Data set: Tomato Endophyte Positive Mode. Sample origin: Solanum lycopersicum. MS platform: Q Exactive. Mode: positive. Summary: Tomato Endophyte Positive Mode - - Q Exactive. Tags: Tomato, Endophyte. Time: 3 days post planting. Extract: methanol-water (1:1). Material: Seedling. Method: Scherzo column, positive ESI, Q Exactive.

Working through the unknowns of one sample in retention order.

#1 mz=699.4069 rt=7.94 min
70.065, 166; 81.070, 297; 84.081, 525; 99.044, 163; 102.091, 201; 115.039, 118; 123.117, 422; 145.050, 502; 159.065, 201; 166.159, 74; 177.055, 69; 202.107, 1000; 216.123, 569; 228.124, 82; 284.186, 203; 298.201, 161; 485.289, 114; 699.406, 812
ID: Small ions: 166.159 C11H20N+, 159.065 C7H11O4+, 145.050 C6H9O4+, 123.117 C9H15+, 115.039 C5H7O3+, 102.091 C5H12NO+, 99.044 C5H7O2+, 84.081 C5H10N+, 81.070 C6H9+, 70.065 C4H8N+. Commonly read as 84.081 (lysine or pipecolate immonium), 70.065 (proline immonium), though other structures fit. Candidate ion formulas, none certain: C35H59N2O12+ (96% of fragment height).

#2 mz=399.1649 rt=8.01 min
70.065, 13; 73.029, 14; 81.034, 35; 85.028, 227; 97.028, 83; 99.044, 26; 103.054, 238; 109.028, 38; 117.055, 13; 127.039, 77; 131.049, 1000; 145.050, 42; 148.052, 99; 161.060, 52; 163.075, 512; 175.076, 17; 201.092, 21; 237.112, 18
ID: Tentatively COc1cc(C=CCO)ccc1OC(CO)COC1OC(CO)C(O)C(O)C1O or a related isomer (C19H28O10, [M+H-H2O]+).
Fragment ions: 85.028 = C4H5O2+ | 97.028 = C5H5O2+ | 103.054 = C8H7+ | 127.039 = C6H7O3+ | 131.049 = C9H7O+ | 145.050 = C6H9O4+ | 161.060 = C10H9O2+ | 163.075 = C10H11O2+
Chance of each structure for C19H28O10 [M+H-H2O]+: COc1cc(C=CCO)ccc1OC(CO)COC1OC(CO)C(O)C(O)C1O, p=0.14 | COc1cc(C=CCOC(CO)COC2OC(CO)C(O)C(O)C2O)ccc1O, p=0.04 | not listed, p=0.82

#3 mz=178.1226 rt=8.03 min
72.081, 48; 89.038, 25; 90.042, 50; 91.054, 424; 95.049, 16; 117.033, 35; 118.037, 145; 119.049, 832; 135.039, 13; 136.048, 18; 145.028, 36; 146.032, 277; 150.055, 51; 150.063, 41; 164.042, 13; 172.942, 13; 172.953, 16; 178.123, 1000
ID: The ion is C11H16NO+. This scan alone may not settle the call.
Fragment ions: 72.081 = C4H10N+ | 91.054 = C7H7+ (loss of C4H9NO) | 119.049 = C8H7O+ (loss of C3H9N) | 178.123 = C11H16NO+ (precursor)

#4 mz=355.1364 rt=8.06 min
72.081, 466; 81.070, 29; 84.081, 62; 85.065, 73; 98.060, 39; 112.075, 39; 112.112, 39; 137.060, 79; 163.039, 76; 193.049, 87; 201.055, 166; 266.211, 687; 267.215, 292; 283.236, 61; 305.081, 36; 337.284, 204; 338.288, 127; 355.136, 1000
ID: Small ions: 112.112 C7H14N+, 112.075 C6H10NO+, 98.060 C5H8NO+, 85.065 C5H9O+, 84.081 C5H10N+, 72.081 C4H10N+.

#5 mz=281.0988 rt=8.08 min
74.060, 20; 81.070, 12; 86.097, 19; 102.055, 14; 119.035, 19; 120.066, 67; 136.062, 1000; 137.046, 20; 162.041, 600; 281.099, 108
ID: [M+H]+ of C10H12N6O4; best candidate, uncertain: 3-hydroxy-2-(7H-purin-6-ylcarbamoylamino)butanoic acid, CC(O)C(NC(=O)Nc1ncnc2nc[nH]c12)C(=O)O.
Fragment ions: 120.066 = C4H10NO3+ | 136.062 = C5H6N5+ | 162.041 = C6H4N5O+ | 281.099 = C10H13N6O4+ (precursor)
Chance of each structure for C10H12N6O4 [M+H]+: 3-hydroxy-2-(7H-purin-6-ylcarbamoylamino)butanoic acid, CC(O)C(NC(=O)Nc1ncnc2nc[nH]c12)C(=O)O, p=0.66 | not listed, p=0.34

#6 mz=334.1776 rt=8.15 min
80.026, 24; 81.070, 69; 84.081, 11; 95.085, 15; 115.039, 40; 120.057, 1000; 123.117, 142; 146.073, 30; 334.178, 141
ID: C16H29ClNO4+; most likely C16H28ClNO4 as [M+H]+. No structure assigned.
Fragment ions: 81.070 = C6H9+ | 115.039 = C5H7O3+ | 120.057 = C5H11ClN+ | 123.117 = C9H15+ | 334.178 = C16H29ClNO4+ (precursor)
Chance of each structure for C16H28ClNO4 [M+H]+: CC1(C)CC(OC(=O)CCCC(=O)O)CC(C)(C)N1CCCl (in silico), p=0.14 | not listed, p=0.86

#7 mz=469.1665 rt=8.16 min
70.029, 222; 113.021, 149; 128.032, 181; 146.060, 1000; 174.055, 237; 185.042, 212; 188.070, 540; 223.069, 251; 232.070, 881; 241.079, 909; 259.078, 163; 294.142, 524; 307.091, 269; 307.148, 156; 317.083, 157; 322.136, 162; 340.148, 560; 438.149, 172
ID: Small ions: 70.029 C3H4NO+.

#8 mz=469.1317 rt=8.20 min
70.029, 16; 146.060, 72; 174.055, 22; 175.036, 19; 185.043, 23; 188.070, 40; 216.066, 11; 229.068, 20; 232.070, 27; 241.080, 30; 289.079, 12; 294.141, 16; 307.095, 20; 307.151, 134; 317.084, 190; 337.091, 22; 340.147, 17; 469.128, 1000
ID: Precursor loses C5H8O4 to 337.091. Small ions: 70.029 C3H4NO+.

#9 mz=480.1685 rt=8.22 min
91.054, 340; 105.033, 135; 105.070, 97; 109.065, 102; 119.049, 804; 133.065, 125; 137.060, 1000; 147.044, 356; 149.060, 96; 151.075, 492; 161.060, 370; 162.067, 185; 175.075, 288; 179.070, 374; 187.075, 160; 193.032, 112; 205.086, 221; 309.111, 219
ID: Best ion formula, uncertain: C23H30NO8S+.
Fragment ions: 91.054 = C7H7+ | 105.033 = C7H5O+ | 105.070 = C8H9+ | 109.065 = C7H9O+ | 119.049 = C8H7O+ | 133.065 = C9H9O+ | 137.060 = C8H9O2+ | 147.044 = C9H7O2+ | 149.060 = C9H9O2+ | 151.075 = C9H11O2+ | 161.060 = C10H9O2+ | 162.067 = C10H10O2+• | 175.075 = C11H11O2+ | 179.070 = C10H11O3+ | 187.075 = C12H11O2+ | 193.032 = C10H9O2S+ | 205.086 = C12H13O3+ | 309.111 = C19H17O4+

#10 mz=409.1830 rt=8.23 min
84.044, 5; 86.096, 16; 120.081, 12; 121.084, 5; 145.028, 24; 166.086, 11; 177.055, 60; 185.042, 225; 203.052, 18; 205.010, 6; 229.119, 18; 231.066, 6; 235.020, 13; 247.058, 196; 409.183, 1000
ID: Best ion formula, uncertain: C19H30NaO8+. May be an in-source fragment.
Fragment ions: 145.028 = C9H5O2+ | 177.055 = C10H9O3+ | 185.042 = C6H10NaO5+ | 203.052 = C6H12NaO6+ | 229.119 = C13H18NaO2+ | 247.058 = C11H12NaO5+ | 409.183 = C19H30NaO8+ (precursor)

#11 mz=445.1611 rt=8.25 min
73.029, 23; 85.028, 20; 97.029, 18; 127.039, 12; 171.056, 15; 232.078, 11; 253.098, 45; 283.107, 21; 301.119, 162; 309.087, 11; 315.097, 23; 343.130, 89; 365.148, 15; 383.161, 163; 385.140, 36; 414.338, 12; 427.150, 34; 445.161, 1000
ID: Likely metal adduct ion.

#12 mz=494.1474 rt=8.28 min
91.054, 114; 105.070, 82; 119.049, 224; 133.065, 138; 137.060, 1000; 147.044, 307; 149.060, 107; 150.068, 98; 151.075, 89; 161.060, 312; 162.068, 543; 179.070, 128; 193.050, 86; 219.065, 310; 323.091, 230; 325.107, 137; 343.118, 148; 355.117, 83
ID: Best ion formula, uncertain: C23H28NO9S+.
Fragment ions: 91.054 = C7H7+ | 105.070 = C8H9+ | 119.049 = C8H7O+ | 133.065 = C9H9O+ | 137.060 = C8H9O2+ | 147.044 = C9H7O2+ | 149.060 = C9H9O2+ | 151.075 = C9H11O2+ | 161.060 = C10H9O2+ | 162.068 = C10H10O2+• | 179.070 = C10H11O3+ | 193.050 = C10H9O4+ | 219.065 = C12H11O4+ | 323.091 = C19H15O5+ | 325.107 = C19H17O5+ | 343.118 = C19H19O6+ | 355.117 = C20H19O6+

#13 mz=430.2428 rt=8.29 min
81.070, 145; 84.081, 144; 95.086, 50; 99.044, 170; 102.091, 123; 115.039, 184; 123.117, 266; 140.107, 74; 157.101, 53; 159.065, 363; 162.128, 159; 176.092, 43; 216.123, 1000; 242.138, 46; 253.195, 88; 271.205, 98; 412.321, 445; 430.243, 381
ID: Likely COC(=O)CCC(=O)OCCN1C(C)(C)CC(OC(=O)CCC(=O)OC)CC1(C)C (C21H35NO8, [M+H]+).
Fragment ions: 81.070 = C6H9+ | 84.081 = C5H10N+ tetrahydropyridinium (piperidine type) | 95.086 = C7H11+ | 99.044 = C5H7O2+ | 102.091 = C5H12NO+ | 115.039 = C5H7O3+ from *C(=O)CCC(=O)OC | 123.117 = C9H15+ | 140.107 = C8H14NO+ | 157.101 = C12H13+ | 159.065 = C7H11O4+ from *CCOC(=O)CCC(=O)OC | 162.128 = C11H16N+ | 176.092 = C7H14NO4+ | 216.123 = C10H18NO4+ | 242.138 = C12H20NO4+ | 253.195 = C19H25+ | 271.205 = C19H27O+ | 430.243 = C21H36NO8+ (precursor)
Chance of each structure for C21H35NO8 [M+H]+: COC(=O)CCC(=O)OCCN1C(C)(C)CC(OC(=O)CCC(=O)OC)CC1(C)C, p=0.73 | not listed, p=0.27

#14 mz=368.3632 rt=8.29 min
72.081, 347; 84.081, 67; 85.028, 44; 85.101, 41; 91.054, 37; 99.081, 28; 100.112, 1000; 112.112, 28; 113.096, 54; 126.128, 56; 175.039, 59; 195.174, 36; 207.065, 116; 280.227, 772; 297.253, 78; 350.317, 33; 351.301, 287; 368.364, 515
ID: Best ion formula, uncertain: C22H46N3O+. This scan alone may not settle the call.
Fragment ions: 72.081 = C4H10N+ | 84.081 = C5H10N+ | 85.101 = C6H13+ | 100.112 = C6H14N+ | 113.096 = C7H13O+ | 126.128 = C8H16N+ | 368.364 = C22H46N3O+ (precursor)
Chance of each structure for C22H45N3O [M+H]+: C=CCCCCCCCC(=O)N(CCCCN(C)C)CCCCN(C)C (in silico), p=0.13 | not listed, p=0.87

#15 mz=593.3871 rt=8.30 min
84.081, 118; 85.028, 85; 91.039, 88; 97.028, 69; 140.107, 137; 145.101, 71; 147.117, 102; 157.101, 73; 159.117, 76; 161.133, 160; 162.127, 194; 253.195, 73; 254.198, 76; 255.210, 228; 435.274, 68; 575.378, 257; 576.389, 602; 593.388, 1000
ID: C33H54NO8+; most likely C33H53NO8 as [M+H]+. No structure assigned. The selected precursor is its M+1 isotope peak.
